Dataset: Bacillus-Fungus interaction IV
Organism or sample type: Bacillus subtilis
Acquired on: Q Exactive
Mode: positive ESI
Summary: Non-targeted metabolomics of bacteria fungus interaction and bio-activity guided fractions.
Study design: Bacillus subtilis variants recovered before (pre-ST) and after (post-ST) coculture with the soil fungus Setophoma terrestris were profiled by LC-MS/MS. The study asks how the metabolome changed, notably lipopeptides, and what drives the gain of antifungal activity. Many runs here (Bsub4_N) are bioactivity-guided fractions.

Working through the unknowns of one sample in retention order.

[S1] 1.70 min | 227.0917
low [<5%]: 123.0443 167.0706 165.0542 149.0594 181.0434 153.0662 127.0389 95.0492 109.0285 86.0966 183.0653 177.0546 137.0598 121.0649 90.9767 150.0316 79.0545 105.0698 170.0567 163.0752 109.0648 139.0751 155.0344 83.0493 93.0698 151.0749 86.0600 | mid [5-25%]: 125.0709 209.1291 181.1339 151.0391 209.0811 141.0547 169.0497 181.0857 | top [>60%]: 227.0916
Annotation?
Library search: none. No formula scored well. Neutral losses: H2O to 209.0811, CH2O2 to 181.0857, C2H4O2 to 167.0706, C5H8O4 to 95.0492. Small ions: 155.0344 C7H7O4+, 153.0662 C7H9N2O2+, 141.0547 C7H9O3+, 127.0389 C6H7O3+, 125.0709 C6H9N2O+, 123.0443 C7H7O2+, 121.0649 C8H9O+, 109.0648 C7H9O+, 109.0285 C6H5O2+, 105.0698 C8H9+, 95.0492 C6H7O+, 93.0698 C7H9+, 86.0600 C4H8NO+, 83.0493 C5H7O+, 79.0545 C6H7+.

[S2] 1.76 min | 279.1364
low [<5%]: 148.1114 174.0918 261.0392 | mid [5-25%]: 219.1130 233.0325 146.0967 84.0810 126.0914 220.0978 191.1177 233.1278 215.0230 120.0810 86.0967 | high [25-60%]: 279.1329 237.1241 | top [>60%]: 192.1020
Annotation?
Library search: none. No formula scored well. Small ions: 146.0967 C10H12N+, 126.0914 C7H12NO+, 120.0810 C8H10N+, 86.0967 C5H12N+, 84.0810 C5H10N+.

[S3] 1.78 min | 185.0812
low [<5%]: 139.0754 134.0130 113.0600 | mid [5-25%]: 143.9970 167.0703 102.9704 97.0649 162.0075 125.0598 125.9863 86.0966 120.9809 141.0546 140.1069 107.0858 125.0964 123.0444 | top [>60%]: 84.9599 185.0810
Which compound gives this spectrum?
Ion formula probably C9H13O4+. Some main peaks are unassigned, so the spectrum may be mixed.

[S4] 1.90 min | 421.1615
low [<5%]: 127.0395 [C6H7O3+] 292.1177 [C15H18NO5+] 176.0706 [C10H10NO2+] 86.0961 [C5H12N+] 421.1597 [C20H25N2O8+ (precursor)] 136.0760 84.0806 174.0550 274.1201 256.0983 109.0285 | mid [5-25%]: 84.0446 [C4H6NO+] 385.1417 164.0707 [C9H10NO2+] 132.0810 [C9H10N+] 220.0604 [C11H10NO4+] 178.0869 [C10H12NO2+] 287.1029 [C15H15N2O4+] 244.0973 [C14H14NO3+] 403.1520 [C20H23N2O7+ (loss of H2O)] 198.0917 [C13H12NO+] 259.1083 [C14H15N2O3+] 337.1759 [C17H25N2O5+ (loss of C3O3)] 309.1232 [C18H17N2O3+] 162.0552 [C9H8NO2+] 186.0913 [C12H12NO+] 339.1374 403.2078 | high [25-60%]: 120.0809 [C8H10N+] 231.1134 [C13H15N2O2+] 97.0285 [C5H5O2+] 355.1293 [C19H19N2O5+ (loss of CH6O3)] | top [>60%]: 277.1184 [C14H17N2O4+] 192.0657 [C10H10NO3+] 166.0864 [C9H12NO2+]
What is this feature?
Ion formula probably C20H25N2O8+.

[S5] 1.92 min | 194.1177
low [<5%]: 107.0491 [C7H7O+ (loss of C4H9NO)] 80.0497 [C5H6N+] 148.0759 164.0712 120.0806 | mid [5-25%]: 166.0865 [C9H12NO2+ (loss of C2H4)] 87.0442 [C4H7O2+] 108.0444 [C6H6NO+ (loss of C5H10O)] 136.0758 [C8H10NO+ (loss of C3H6O)] | high [25-60%]: 135.0441 [C8H7O2+ (loss of C3H9N)] | top [>60%]: 194.1176 [C11H16NO2+ (precursor)]
Best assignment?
Likely formula C11H15NO2 ([M+H]+, ion C11H16NO2+).
Ranked candidates: 5% isoproterenol, CC(C)NCC(O)c1ccc(O)c(O)c1 as [M+H-H2O]+; 5% 2-phenyl-2-(propylamino)acetic acid, CCCNC(C(=O)O)c1ccccc1 as [M+H]+; 3% 2-phenyl-2-(propan-2-ylamino)acetic acid, CC(C)NC(C(=O)O)c1ccccc1 as [M+H]+; 87% something else

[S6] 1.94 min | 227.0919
low [<5%]: 169.0497 [C8H9O4+ (loss of C3H6O)] 153.0550 [C8H9O3+ (loss of C3H6O2)] 109.0650 [C7H9O+] 135.0438 [C8H7O2+ (loss of C3H8O3)] 125.0601 [C7H9O2+] 95.0491 [C6H7O+] 149.0596 [C9H9O2+ (loss of C2H6O3)] 167.0703 [C9H11O3+ (loss of C2H4O2)] 154.0629 [C8H10O3+•] 209.0813 [C11H13O4+ (loss of H2O)] 109.0286 [C6H5O2+] 123.0441 [C7H7O2+] 83.0493 [C5H7O+] 137.0595 [C8H9O2+ (loss of C3H6O3)] 90.9768 182.1177 139.0865 127.0389 [C6H7O3+] 155.0341 [C7H7O4+ (loss of C4H8O)] 191.0707 [C11H11O3+ (loss of 2 H2O)] 181.0862 [C10H13O3+ (loss of CH2O2)] 177.0545 [C10H9O3+ (loss of CH6O2)] 91.0542 [C7H7+] 79.0545 [C6H7+] 97.0648 [C6H9O+] 111.0439 [C6H7O2+] 85.0649 [C5H9O+] 141.0547 [C7H9O3+ (loss of C4H6O2)] 107.0491 [C7H7O+] | mid [5-25%]: 181.1337 183.0656 [C9H11O4+ (loss of C2H4O)] 151.0390 [C8H7O3+ (loss of C3H8O2)] 209.1293 165.0548 [C9H9O3+ (loss of C2H6O2)] 195.0650 [C10H11O4+ (loss of CH4O)] | top [>60%]: 227.0916 [C11H15O5+ (precursor)]
Which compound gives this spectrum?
Likely formula C11H14O5 ([M+H]+, ion C11H15O5+). Class: Pyrans.

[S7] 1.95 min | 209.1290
low [<5%]: 143.9968 164.0710 102.9702 | mid [5-25%]: 139.0866 [C7H11N2O+ (loss of C4H6O)] 124.0394 [C6H6NO2+ (loss of C5H11N)] 84.9599 125.0709 [C6H9N2O+ (loss of C5H8O)] 191.0833 96.0444 [C5H6NO+] 84.0809 [C5H10N+] 167.0818 [C8H11N2O2+ (loss of C3H6)] | high [25-60%]: 209.1287 [C11H17N2O2+ (precursor)] | top [>60%]: 181.1336 [C10H17N2O+ (loss of CO)]
Annotation?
Ion formula probably C11H17N2O2+. The call may need more than this one scan.

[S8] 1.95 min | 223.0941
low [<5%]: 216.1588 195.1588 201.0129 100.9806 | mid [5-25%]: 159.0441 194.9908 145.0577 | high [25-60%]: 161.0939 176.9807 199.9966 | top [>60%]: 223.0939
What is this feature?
Likely formula C10H16O4 ([M+Na]+, ion C10H16NaO4+).

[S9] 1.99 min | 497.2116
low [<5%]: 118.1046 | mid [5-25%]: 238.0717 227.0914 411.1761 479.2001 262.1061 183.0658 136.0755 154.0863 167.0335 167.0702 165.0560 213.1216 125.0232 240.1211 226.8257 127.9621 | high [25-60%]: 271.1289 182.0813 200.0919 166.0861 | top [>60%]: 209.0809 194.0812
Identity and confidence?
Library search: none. No formula scored well. Neutral losses: H2O to 479.2001. Small ions: 154.0863 C8H12NO2+, 125.0232 C6H5O3+.

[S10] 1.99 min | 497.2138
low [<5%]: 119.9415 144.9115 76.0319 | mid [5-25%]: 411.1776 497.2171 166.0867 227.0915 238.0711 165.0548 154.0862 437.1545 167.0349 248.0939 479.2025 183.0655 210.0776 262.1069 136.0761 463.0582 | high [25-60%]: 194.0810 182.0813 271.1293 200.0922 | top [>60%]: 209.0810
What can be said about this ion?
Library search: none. Candidate ion formulas, none certain: C23H33N2O10+ (91% of fragment height). The first would be C23H32N2O10 as [M+H]+. If C23H33N2O10+: main product ions: 479.2025 C23H31N2O9+, 437.1545 C20H25N2O9+, 411.1776 C19H27N2O8+, 271.1293 C12H19N2O5+, 262.1069 C14H16NO4+, 238.0711 C11H12NO5+, 227.0915 C11H15O5+, 209.0810 C11H13O4+, 200.0922 C9H14NO4+, 194.0810 C10H12NO3+, 183.0655 C9H11O4+, 182.0813 C9H12NO3+, 167.0349 C8H7O4+, 166.0867 C9H12NO2+, 165.0548 C9H9O3+, 154.0862 C8H12NO2+, 136.0761 C8H10NO+.

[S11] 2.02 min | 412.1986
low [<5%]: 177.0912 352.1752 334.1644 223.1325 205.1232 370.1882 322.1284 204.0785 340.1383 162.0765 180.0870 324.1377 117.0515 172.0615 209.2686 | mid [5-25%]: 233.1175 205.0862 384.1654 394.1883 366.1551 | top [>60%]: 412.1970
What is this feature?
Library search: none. Candidate ion formulas, none certain: C20H30NO8+ (78% of fragment height). The first would be C20H29NO8 as [M+H]+. If C20H30NO8+: main product ions: 384.1654 C18H26NO8+, 366.1551 C18H24NO7+, 352.1752 C18H26NO6+, 340.1383 C16H22NO7+, 334.1644 C18H24NO5+, 322.1284 C16H20NO6+, 233.1175 C14H17O3+, 223.1325 C13H19O3+, 205.1232 C13H17O2+, 205.0862 C12H13O3+, 180.0870 C6H14NO5+, 177.0912 C11H13O2+, 172.0615 C7H10NO4+, 162.0765 C6H12NO4+. Neutral losses: H2O to 394.1883.

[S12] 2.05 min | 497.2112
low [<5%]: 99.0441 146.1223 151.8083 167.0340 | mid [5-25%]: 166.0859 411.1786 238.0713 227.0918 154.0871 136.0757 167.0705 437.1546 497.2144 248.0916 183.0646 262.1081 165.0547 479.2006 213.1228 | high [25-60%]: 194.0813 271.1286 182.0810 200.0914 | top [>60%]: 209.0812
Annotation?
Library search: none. Candidate ion formulas, none certain: C27H33N2O5S+ (92% of fragment height). If C27H33N2O5S+: fragments: 479.2006 C27H31N2O4S+, 437.1546 C24H25N2O4S+, 271.1286 C12H19N2O5+, 262.1081 C14H16NO4+, 248.0916 C13H14NO4+, 238.0713 C11H12NO5+, 227.0918 C11H15O5+, 213.1228 C10H17N2O3+, 209.0812 C11H13O4+, 200.0914 C9H14NO4+, 194.0813 C10H12NO3+, 183.0646 C9H11O4+, 182.0810 C9H12NO3+, 167.0705 C9H11O3+, 166.0859 C9H12NO2+, 165.0547 C9H9O3+, 154.0871 C8H12NO2+, 136.0757 C8H10NO+, 99.0441 C5H7O2+.

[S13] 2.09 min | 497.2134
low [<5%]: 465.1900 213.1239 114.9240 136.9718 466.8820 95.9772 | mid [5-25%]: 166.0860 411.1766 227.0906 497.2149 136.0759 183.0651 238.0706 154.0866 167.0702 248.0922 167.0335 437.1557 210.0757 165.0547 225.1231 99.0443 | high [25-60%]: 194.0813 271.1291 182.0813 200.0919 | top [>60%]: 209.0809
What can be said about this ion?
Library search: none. Candidate ion formulas, none certain: C23H33N2O10+ (95% of fragment height). Small ions: 154.0866 C8H12NO2+, 136.0759 C8H10NO+, 99.0443 C5H7O2+.

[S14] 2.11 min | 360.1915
mid [5-25%]: 360.1918 [C19H26N3O4+ (precursor)] 116.0707 [C5H10NO2+] 263.1394 [C14H19N2O3+ (loss of C5H7NO)] 232.1452 [C13H18N3O+] 163.0756 [C10H11O2+] 86.0964 [C5H12N+] 201.1061 213.1241 [C10H17N2O3+] 229.1015 [C18H13+] 105.0337 [C7H5O+] 198.0908 [C13H12NO+] 223.8561 198.1085 86.0674 110.9488 | high [25-60%]: 245.1283 [C14H17N2O2+] 104.0530 120.0808 [C8H10N+] 276.1352 [C14H18N3O3+ (loss of C5H8O)] | top [>60%]: 229.1547 [C11H21N2O3+] 217.1339 [C13H17N2O+]
Best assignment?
[M+H]+ of C19H25N3O4; probably Pro-Phe-Pro, O=C(NC(Cc1ccccc1)C(=O)N1CCCC1C(=O)O)C1CCCN1 or a near isomer.
Ranked candidates for C19H25N3O4 [M+H]+: 72% Pro-Phe-Pro, O=C(NC(Cc1ccccc1)C(=O)N1CCCC1C(=O)O)C1CCCN1; 8% Phe-Pro-Pro, NC(Cc1ccccc1)C(=O)N1CCCC1C(=O)N1CCCC1C(=O)O; 20% something else

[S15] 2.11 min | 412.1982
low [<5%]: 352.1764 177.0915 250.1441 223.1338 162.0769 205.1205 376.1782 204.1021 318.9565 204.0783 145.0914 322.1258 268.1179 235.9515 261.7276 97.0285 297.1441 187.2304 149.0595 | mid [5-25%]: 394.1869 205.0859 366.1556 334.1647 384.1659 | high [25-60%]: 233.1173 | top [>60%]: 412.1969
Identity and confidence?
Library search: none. Candidate ion formulas, none certain: C20H30NO8+ (82% of fragment height). Neutral losses: H2O to 394.1869, C2H4 to 384.1659, C2H6O to 366.1556, C2H4O2 to 352.1764.

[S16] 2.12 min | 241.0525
low [<5%]: 179.0699 [C10H11O3+ (loss of CH2OS)] 123.0803 [C8H11O+] 163.0385 [C9H7O3+ (loss of C2H6OS)] 180.0244 165.0547 [C9H9O3+ (loss of C2H4OS)] 227.0381 [C10H11O4S+ (loss of CH2)] 179.1067 151.0755 [C9H11O2+ (loss of C2H2O2S)] 192.7887 | mid [5-25%]: 223.0422 [C11H11O3S+ (loss of H2O)] 177.0548 [C10H9O3+ (loss of CH4OS)] 123.0443 [C7H7O2+] 195.0474 [C10H11O2S+ (loss of CH2O2)] 195.0652 [C10H11O4+ (loss of CH2S)] 101.0233 [C4H5O3+] 181.0321 [C9H9O2S+ (loss of C2H4O2)] 157.0322 [C7H9O2S+ (loss of C4H4O2)] 85.0285 [C4H5O2+] 141.0546 [C7H9O3+ (loss of C4H4OS)] 91.0179 209.0811 [C11H13O4+ (loss of S)] 137.0602 [C8H9O2+] | high [25-60%]: 125.0234 [C6H5O3+] 209.0268 [C10H9O3S+ (loss of CH4O)] 181.0496 [C9H9O4+ (loss of C2H4S)] | top [>60%]: 241.0528 [C11H13O4S+ (precursor)]
Best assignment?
Ion formula probably C11H13O4S+.
